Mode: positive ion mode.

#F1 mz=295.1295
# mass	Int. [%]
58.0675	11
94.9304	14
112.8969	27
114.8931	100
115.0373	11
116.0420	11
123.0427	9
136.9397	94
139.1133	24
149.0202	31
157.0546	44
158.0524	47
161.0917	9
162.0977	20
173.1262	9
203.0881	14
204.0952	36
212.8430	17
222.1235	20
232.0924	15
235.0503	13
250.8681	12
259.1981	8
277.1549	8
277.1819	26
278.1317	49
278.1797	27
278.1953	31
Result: Low-mass fragments fit 161.0917 C6H13N2O3+. No confident formula. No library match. RT = 30 s

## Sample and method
Species: Mus musculus
Study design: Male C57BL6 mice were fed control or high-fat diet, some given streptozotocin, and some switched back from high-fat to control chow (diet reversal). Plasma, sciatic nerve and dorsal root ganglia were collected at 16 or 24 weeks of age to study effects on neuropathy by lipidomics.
Time: 24 weeks of age
Treatment: high-fat diet plus streptozotocin
Strain: C57BL/6
Material: dorsal root ganglia
Study: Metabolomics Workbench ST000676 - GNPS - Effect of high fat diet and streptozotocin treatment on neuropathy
